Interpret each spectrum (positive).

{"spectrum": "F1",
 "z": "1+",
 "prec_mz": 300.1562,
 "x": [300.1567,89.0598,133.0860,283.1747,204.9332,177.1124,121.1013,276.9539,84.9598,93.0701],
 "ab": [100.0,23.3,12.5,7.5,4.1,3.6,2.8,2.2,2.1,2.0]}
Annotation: Low-mass fragments fit 121.1013 C9H13+, 93.0701 C7H9+, 89.0598 C4H9O2+. Possible markers: 89.0598 (polyethylene glycol unit). No confident formula. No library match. RT 4.0 min.

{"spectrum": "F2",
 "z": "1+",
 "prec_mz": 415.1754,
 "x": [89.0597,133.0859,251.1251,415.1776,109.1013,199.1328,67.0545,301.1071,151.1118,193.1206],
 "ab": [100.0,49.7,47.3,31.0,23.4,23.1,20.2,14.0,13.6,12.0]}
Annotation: Low-mass fragments fit 151.1118 C10H15O+, 109.1013 C8H13+, 89.0597 C4H9O2+, 67.0545 C5H7+. Possible markers: 89.0597 (polyethylene glycol unit). No confident formula. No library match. RT 4.5 min.

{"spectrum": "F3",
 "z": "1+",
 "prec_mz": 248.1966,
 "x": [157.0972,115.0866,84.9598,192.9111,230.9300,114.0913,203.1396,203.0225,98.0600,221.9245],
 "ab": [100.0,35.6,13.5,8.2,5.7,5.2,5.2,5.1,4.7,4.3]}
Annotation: Low-mass fragments fit 115.0866 C5H11N2O+, 114.0913 C6H12NO+. No confident formula. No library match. RT 1.9 min.

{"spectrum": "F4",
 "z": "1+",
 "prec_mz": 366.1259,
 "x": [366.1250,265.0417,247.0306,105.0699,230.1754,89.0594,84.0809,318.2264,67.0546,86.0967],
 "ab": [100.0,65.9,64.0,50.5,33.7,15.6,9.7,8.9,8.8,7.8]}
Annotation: Low-mass fragments fit 105.0699 C8H9+, 89.0594 C4H9O2+, 86.0967 C5H12N+, 84.0809 C5H10N+, 67.0546 C5H7+. Possible markers: 89.0594 (polyethylene glycol unit). Tentative formulas, best first: C21H21NO3P+ 0.44. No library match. RT 2.9 min.

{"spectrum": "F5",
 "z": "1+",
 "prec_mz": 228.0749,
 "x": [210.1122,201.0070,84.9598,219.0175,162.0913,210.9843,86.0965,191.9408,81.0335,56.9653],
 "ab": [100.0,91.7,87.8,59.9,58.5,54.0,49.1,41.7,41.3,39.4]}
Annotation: Low-mass fragments fit 81.0335 C5H5O+. No confident formula. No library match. RT 1.6 min.

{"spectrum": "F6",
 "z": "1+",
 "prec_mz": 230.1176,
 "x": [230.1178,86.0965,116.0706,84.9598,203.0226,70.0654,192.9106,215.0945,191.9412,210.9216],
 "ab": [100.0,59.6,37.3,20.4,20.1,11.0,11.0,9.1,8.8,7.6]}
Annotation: Best ion formula, uncertain: C14H16NO2+. RT 0.8 min.

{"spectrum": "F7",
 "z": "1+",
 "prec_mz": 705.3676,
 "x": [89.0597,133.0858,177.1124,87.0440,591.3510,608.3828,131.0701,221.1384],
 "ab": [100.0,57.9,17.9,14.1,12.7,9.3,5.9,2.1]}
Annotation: Low-mass fragments fit 131.0701 C6H11O3+, 89.0597 C4H9O2+, 87.0440 C4H7O2+. Possible markers: 89.0597 (polyethylene glycol unit). No confident formula. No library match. RT 2.8 min.

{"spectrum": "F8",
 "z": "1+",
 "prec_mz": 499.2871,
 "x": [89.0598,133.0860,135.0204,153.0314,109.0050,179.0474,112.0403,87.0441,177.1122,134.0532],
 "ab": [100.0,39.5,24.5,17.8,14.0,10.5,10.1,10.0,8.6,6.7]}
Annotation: Low-mass fragments fit 89.0598 C4H9O2+, 87.0441 C4H7O2+. Possible markers: 89.0598 (polyethylene glycol unit). No confident formula. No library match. RT 3.1 min.

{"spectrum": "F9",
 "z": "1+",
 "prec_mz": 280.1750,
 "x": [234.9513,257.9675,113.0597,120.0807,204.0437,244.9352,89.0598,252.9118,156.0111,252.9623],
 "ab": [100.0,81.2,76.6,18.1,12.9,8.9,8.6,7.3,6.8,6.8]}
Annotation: C12H26NO6+; most likely C12H22O6 as [M+NH4]+. No structure assigned. Much of the strong signal is not assigned to this ion. RT 2.5 min.

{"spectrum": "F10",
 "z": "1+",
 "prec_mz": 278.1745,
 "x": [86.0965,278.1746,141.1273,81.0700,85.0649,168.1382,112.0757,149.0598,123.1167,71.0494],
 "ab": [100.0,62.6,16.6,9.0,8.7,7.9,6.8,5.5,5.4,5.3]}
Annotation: Likely O=C(CCCCc1ccc(O)c(O)c1)N1CCCCC1 (C16H23NO3, [M+H]+). Likely class: Piperidines. RT 4.1 min.
Annotated peaks: 71.0494 C4H7O+ | 81.0700 C6H9+ | 85.0649 C5H9O+ | 86.0965 C5H12N+ (*N1CCCCC1) | 112.0757 C6H10NO+ (*C(=O)N1CCCCC1) | 123.1167 C9H15+ | 141.1273 C9H17O+ | 149.0598 C9H9O2+ | 168.1382 C10H18NO+ (*CCCCC(=O)N1CCCCC1) | 278.1746 C16H24NO3+ (precursor)
Structure candidates for C16H23NO3 [M+H]+, most likely first: O=C(CCCCc1ccc(O)c(O)c1)N1CCCCC1: 77% | something else: 23%

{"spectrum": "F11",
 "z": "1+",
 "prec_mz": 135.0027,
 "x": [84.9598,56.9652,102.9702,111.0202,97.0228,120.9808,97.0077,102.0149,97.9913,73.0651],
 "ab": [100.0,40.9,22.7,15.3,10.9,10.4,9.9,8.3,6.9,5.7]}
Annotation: No confident formula. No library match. RT 0.8 min.

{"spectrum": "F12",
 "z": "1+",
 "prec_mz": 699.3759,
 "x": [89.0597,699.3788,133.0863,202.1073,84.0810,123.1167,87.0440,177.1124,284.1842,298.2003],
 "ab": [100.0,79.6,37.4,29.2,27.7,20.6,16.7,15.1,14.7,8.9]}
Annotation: Low-mass fragments fit 123.1167 C9H15+, 89.0597 C4H9O2+, 87.0440 C4H7O2+, 84.0810 C5H10N+. Possible markers: 89.0597 (polyethylene glycol unit), 84.0810 (lysine or pipecolate immonium). No confident formula. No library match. RT 3.5 min.

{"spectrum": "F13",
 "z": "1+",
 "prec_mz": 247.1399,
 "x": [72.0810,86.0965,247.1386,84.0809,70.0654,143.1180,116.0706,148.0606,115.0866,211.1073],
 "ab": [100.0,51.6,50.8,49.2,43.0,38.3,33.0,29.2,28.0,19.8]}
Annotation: Tentative formulas, best first: C9H19N4O4+ 0.85. If right, neutral C9H18N4O4, [M+H]+. Under C9H19N4O4+: fragment formulas: 148.0606 C5H10NO4+, 143.1180 C7H15N2O+, 116.0706 C5H10NO2+, 115.0866 C5H11N2O+, 86.0965 C5H12N+, 84.0809 C5H10N+, 72.0810 C4H10N+, 70.0654 C4H8N+. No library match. RT 0.3 min.

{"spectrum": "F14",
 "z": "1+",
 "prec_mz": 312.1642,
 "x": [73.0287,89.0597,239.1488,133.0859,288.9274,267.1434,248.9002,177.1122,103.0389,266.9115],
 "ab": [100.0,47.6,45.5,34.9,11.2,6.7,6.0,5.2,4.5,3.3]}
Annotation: C12H26NO8+; most likely C12H22O8 as [M+NH4]+. No structure assigned. RT 2.6 min.
Annotated peaks: 73.0287 C3H5O2+ | 89.0597 C4H9O2+ | 103.0389 C4H7O3+ | 177.1122 C8H17O4+ | 239.1488 C10H23O6+ (loss of C2H3NO2) | 267.1434 C11H23O7+ (loss of CH3NO)
Structure candidates for C12H22O8 [M+NH4]+, most likely first: O=COCCOCCOCCOCCOCCOC=O (in silico): 18% | something else: 82%

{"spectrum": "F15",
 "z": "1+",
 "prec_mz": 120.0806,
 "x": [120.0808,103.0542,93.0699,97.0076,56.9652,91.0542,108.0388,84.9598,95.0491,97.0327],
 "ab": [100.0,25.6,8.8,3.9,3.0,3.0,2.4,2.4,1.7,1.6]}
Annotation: Composition C8H10N+; not identified further. This scan alone may not settle the call. RT 0.5 min.
Annotated peaks: 91.0542 C7H7+ (loss of CH3N) | 93.0699 C7H9+ (loss of HCN) | 103.0542 C8H7+ (loss of NH3) | 120.0808 C8H10N+ (precursor)

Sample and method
Sample origin: Homo sapiens
MS platform: Q Exactive
Study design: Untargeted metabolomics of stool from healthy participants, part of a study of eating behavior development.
Material: stool
Method: C18 RP-UHPLC, Q Exactive, positive mode
Clinical group: healthy
Extract: ethanol-water (9:1)
Dataset: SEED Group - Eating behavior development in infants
Tags: Metabolomics
Repository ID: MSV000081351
